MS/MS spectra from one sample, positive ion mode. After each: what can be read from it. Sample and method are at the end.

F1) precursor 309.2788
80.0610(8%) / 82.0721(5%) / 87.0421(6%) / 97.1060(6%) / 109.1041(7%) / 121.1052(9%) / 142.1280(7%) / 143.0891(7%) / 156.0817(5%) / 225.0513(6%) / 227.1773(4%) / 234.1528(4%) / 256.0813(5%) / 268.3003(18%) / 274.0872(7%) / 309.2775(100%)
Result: The ion is C20H37O2+. This scan alone may not settle the call. It comes off at 465 s.

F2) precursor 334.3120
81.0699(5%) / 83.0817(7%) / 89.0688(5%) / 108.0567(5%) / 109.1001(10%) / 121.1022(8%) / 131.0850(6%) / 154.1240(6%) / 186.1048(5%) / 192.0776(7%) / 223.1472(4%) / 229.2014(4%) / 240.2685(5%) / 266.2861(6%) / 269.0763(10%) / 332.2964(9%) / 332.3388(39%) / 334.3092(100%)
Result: The ion is C22H40NO+. This scan alone may not settle the call. It comes off at 465 s.

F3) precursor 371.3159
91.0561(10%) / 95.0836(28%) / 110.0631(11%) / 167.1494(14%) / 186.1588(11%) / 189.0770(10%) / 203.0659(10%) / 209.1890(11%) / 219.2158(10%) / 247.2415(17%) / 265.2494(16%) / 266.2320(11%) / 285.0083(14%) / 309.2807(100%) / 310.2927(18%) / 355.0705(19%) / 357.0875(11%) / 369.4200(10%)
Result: The ion is C22H43O4+. Some main peaks are unassigned, so the spectrum may be mixed. It comes off at 467 s.

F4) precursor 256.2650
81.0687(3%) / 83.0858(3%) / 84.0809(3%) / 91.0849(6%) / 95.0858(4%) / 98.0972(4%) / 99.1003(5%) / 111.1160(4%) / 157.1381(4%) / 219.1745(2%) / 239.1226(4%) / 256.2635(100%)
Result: The ion is C16H34NO+. This scan alone may not settle the call. It comes off at 467 s.

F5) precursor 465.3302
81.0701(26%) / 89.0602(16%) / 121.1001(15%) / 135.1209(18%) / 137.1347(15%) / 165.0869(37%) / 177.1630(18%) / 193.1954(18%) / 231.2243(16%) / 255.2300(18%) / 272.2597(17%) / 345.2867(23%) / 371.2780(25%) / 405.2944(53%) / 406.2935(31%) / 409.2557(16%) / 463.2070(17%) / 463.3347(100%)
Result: Tentative composition C29H46NaO3+. Another ion of the same compound would help confirm this. It comes off at 469 s.

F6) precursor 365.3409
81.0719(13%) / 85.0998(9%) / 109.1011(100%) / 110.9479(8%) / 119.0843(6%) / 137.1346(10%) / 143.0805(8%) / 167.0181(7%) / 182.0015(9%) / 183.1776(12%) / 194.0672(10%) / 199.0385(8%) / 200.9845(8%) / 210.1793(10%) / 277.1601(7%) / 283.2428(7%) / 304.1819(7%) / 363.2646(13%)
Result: Tentative composition C24H45O2+. Estimated probability 0.81. It comes off at 469 s.

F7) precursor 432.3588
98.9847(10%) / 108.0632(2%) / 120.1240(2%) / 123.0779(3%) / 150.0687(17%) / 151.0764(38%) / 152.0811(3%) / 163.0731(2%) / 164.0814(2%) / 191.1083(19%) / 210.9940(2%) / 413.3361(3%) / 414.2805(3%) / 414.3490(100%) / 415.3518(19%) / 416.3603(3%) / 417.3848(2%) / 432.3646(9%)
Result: Tentative composition C26H46N3O2+. This scan alone may not settle the call. It comes off at 470 s.

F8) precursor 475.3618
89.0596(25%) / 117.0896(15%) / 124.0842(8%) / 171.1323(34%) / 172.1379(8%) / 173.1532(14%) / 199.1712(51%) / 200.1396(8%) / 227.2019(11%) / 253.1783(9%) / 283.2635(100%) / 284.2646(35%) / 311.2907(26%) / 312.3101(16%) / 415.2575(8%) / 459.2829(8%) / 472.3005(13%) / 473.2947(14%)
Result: Tentative composition C26H51O7+. It comes off at 473 s.

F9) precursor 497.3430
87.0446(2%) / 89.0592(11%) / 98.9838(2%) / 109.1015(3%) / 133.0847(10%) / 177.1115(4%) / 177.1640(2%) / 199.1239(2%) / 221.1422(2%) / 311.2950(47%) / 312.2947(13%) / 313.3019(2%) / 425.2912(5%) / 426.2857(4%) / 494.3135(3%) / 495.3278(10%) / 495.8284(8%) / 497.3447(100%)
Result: Tentative composition C26H50NaO7+. Estimated probability 0.57. It comes off at 473 s.

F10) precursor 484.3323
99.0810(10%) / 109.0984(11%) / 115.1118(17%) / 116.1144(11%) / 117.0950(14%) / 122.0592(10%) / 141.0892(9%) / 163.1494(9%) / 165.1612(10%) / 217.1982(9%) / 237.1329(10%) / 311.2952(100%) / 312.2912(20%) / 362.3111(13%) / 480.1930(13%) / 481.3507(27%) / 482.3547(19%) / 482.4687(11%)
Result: Low-mass fragments fit 115.1118 C7H15O+, 99.0810 C6H11O+. It comes off at 473 s.

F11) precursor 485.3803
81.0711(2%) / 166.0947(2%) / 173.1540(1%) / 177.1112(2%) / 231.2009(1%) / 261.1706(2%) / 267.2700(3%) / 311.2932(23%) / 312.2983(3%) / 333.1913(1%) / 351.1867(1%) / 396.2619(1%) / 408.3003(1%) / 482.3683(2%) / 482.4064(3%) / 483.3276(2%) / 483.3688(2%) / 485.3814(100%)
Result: Tentative composition C28H53O6+. This scan alone may not settle the call. Estimated probability 0.76. It comes off at 475 s.
Possible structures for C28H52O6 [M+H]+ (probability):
  C=C(C)C(=O)OCCOCCOCCOC(=O)CCCCCCCCCCCCCCCCC, p=20%
  other, p=80%

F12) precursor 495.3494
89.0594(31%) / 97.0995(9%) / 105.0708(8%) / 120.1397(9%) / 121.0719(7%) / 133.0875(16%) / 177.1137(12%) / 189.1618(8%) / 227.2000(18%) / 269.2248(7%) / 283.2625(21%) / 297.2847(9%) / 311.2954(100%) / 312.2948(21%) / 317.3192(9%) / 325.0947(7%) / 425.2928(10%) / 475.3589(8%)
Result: Tentative composition C32H47O4+. This scan alone may not settle the call. Estimated probability 0.70. It comes off at 475 s.

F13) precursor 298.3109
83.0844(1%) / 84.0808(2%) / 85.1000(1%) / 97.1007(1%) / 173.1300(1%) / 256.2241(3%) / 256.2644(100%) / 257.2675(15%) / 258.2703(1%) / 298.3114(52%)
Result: Ion C19H40NO+, likely [M+H]+ of C19H39NO; structure open. Class: Fatty Acyls. Estimated probability 0.98. It comes off at 476 s.
Possible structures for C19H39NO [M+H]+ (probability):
  Hexadecanoic acid propylamide, CCCCCCCCCCCCCCCC(=O)NCCC, p=15%
  Palmitoylisopropylamide, CCCCCCCCCCCCCCCC(=O)NC(C)C, p=9%
  other, p=76%

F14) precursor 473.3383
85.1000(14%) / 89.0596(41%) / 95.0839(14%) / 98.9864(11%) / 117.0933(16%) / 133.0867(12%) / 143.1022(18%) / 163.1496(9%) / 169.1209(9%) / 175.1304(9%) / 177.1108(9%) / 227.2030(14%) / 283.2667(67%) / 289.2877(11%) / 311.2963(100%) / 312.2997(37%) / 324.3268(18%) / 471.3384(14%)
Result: Tentative composition C28H45N2O4+. It comes off at 476 s.

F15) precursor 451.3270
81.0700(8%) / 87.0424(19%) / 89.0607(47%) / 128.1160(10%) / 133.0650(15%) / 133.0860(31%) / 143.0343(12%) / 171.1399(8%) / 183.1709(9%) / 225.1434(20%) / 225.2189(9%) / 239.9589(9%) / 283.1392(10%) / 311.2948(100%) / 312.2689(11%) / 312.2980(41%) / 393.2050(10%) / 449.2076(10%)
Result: Low-mass fragments fit 133.0860 C6H13O3+, 81.0700 C6H9+. It comes off at 476 s.

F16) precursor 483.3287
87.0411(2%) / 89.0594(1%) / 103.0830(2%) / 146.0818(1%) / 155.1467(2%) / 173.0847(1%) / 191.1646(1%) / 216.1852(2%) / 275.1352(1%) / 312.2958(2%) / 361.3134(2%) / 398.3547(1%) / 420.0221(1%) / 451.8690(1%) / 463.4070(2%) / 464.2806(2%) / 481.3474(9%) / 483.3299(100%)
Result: Tentative composition C25H48NaO7+. Another ion of the same compound would help confirm this. It comes off at 478 s.

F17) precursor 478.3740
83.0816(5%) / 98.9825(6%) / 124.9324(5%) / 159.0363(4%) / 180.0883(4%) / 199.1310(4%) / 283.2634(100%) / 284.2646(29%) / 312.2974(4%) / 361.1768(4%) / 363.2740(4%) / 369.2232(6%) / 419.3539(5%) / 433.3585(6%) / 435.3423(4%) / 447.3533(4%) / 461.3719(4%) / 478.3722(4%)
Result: Tentative composition C25H52NO7+. Another ion of the same compound would help confirm this. Estimated probability 0.55. It comes off at 479 s.

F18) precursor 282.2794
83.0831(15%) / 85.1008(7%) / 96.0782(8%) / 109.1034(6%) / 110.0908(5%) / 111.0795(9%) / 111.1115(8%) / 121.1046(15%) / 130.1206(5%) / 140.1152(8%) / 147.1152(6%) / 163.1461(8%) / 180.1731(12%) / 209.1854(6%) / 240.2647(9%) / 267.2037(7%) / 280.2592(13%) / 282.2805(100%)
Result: Tentative composition C18H36NO+. It comes off at 481 s.

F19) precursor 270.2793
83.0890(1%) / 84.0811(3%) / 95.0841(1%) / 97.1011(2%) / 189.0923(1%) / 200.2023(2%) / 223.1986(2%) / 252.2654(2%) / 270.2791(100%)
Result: The ion is C17H36NO+. This scan alone may not settle the call. It comes off at 483 s.

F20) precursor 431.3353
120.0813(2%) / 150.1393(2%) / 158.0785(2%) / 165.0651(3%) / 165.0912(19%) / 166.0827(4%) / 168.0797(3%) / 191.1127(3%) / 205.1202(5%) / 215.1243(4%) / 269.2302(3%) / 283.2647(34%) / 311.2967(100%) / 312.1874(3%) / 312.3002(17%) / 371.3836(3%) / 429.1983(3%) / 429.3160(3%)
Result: The ion is C24H47O6+. This scan alone may not settle the call. It comes off at 483 s.

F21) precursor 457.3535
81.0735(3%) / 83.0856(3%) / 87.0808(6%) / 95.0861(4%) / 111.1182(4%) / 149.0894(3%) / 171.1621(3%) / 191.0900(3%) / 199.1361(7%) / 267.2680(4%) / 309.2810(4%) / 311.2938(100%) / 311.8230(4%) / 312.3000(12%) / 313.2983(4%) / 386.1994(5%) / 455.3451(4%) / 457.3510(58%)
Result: Tentative composition C26H49O6+. This scan alone may not settle the call. Estimated probability 0.82. It comes off at 484 s.

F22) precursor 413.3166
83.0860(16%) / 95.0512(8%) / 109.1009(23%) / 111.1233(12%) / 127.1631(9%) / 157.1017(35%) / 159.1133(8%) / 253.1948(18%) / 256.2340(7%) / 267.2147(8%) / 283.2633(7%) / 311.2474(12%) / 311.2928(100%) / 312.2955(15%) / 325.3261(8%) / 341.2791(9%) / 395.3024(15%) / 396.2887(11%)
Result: Tentative composition C26H41N2O2+. Estimated probability 0.58. It comes off at 484 s.

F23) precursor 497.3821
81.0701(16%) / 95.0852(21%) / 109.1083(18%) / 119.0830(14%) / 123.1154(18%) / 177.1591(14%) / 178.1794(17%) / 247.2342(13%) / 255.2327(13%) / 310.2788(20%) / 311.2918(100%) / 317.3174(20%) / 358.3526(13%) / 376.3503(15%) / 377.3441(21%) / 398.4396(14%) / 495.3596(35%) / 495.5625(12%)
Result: Losses from the precursor: C6H12O6 to 317.3174. Low-mass fragments fit 95.0852 C7H11+, 81.0701 C6H9+. It comes off at 484 s.

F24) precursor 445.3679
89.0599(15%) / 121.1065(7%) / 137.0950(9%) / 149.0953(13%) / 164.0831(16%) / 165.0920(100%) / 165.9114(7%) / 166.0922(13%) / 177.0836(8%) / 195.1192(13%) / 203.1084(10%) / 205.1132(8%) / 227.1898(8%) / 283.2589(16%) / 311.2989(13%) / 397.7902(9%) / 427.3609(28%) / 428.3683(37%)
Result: The ion is C29H49O3+. This scan alone may not settle the call. It comes off at 486 s.

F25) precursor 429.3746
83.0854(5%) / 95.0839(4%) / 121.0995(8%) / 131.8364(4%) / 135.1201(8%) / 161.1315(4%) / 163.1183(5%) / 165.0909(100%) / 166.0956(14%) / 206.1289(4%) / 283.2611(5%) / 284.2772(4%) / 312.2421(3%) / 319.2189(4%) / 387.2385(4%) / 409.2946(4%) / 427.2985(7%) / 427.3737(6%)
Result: The ion is C29H49O2+. This scan alone may not settle the call. Estimated probability 0.94. It comes off at 486 s.

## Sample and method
Species: Homo sapiens
Mass spectrometer: maXis
Preparation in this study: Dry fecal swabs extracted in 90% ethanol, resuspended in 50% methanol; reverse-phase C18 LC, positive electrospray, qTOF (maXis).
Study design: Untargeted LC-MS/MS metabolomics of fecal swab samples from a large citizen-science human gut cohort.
Clinical group: unhealthy (not otherwise specified)
Extract: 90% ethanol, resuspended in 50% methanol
Material: feces
Data set: AmericanGut3K dataset
